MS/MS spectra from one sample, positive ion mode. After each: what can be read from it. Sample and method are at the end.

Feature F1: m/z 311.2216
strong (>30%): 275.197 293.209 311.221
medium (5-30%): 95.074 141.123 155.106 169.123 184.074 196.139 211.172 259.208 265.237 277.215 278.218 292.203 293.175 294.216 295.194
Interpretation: Ion formula probably C18H31O4+. Elutes at 4.4 min.

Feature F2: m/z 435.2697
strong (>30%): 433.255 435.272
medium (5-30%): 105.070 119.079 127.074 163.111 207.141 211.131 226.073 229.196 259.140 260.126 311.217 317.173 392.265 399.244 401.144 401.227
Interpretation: Ion formula probably C25H39O6+. A better scan would help confirm this. Elutes at 4.4 min.

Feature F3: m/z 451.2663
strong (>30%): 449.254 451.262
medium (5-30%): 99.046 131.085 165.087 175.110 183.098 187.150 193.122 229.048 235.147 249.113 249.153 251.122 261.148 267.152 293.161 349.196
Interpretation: Low-mass fragments fit 131.085 C10H11+. No formula scored well. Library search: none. Elutes at 4.4 min.

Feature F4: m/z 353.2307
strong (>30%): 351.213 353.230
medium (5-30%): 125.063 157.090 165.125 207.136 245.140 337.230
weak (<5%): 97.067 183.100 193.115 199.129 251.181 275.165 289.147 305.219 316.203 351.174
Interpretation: Ion formula probably C20H33O5+. The call may need more than this one scan. Elutes at 4.4 min.

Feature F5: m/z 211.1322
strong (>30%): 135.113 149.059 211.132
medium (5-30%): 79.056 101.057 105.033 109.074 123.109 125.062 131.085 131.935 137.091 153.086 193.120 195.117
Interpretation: Ion formula probably C12H19O3+. Elutes at 4.4 min.

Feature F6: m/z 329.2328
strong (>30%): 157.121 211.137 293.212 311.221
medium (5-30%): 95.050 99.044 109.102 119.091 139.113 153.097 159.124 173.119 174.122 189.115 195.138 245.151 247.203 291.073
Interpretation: Ion formula probably C18H33O5+. Elutes at 4.5 min.

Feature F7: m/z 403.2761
strong (>30%): 226.217 [C14H28NO+]
medium (5-30%): 227.219 270.244 [C16H32NO2+] 284.222 [C16H30NO3+] 299.217
weak (<5%): 87.099 175.079 179.072 235.089 271.239 [C15H31N2O2+] 285.228
Interpretation: Ion formula probably C20H39N2O6+. A better scan would help confirm this. Estimated probability 0.69. Elutes at 4.5 min.
Ranked candidates for C20H38N2O6 [M+H]+: CCCCCCCCCCCC(=O)NCCN(CCOCC(=O)O)CC(=O)O, p=0.34 | something else, p=0.66

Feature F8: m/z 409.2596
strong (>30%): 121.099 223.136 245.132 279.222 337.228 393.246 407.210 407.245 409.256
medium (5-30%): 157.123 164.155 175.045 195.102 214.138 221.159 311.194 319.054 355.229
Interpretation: Ion formula probably C23H37O6+. A better scan would help confirm this. Much of the strong signal is not assigned to this ion. Elutes at 4.5 min.

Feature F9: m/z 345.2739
strong (>30%): 226.216 [C14H28NO+] 345.274 [C18H37N2O4+ precursor]
medium (5-30%): 227.217
Interpretation: Likely CCCCCCCCCCCC(=O)NCCN(CCO)CC(=O)O or a close isomer (C18H36N2O4, [M+H]+). Estimated probability 0.70. Elutes at 4.5 min.
Ranked candidates for C18H36N2O4 [M+H]+: CCCCCCCCCCCC(=O)NCCN(CCO)CC(=O)O, p=0.70 | something else, p=0.30

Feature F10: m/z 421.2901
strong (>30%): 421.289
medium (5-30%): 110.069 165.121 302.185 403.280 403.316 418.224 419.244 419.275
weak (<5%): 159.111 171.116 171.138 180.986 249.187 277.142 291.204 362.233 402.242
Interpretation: Ion formula probably C20H41N2O7+. Another ion of the same compound would help confirm this. Elutes at 4.5 min.

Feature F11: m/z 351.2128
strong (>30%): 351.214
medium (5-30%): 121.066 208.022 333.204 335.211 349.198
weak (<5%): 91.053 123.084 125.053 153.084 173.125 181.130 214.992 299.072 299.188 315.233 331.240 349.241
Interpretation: Ion formula probably C20H31O5+. A better scan would help confirm this. Elutes at 4.5 min.

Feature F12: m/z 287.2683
strong (>30%): 226.216 [C14H28NO+ loss of C2H7NO] 287.268 [C16H35N2O2+ precursor]
medium (5-30%): 227.219 270.244 [C16H32NO2+ loss of NH3]
Interpretation: Ion formula probably C16H35N2O2+. A better scan would help confirm this. Estimated probability 0.79. Elutes at 4.5 min.

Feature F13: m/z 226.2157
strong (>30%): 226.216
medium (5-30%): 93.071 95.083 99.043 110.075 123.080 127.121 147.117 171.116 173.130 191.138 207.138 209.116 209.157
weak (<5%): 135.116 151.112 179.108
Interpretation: Ion formula probably C14H28NO+. A better scan would help confirm this. Elutes at 4.5 min.

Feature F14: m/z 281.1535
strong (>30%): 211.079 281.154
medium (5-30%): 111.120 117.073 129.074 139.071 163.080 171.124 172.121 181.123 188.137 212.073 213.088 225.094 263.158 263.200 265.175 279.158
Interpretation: Composition C19H21O2+; not identified further. A better scan would help confirm this. Much of the strong signal is not assigned to this ion. Elutes at 4.6 min.

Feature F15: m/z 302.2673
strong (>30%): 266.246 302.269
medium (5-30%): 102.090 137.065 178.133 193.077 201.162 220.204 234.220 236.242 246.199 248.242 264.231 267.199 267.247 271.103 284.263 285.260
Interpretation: Ion formula probably C17H36NO3+. A better scan would help confirm this. Elutes at 4.6 min.

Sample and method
Organism or sample type: Homo sapiens
Acquired on: maXis
Preparation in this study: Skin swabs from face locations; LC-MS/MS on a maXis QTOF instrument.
Sample metadata: time: day 1, 8 hours after first use; material: facial skin swab; treatment: Colgate facial cleanser
Dataset: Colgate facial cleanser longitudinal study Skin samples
Tags: Facial cleanser, skin, temporal
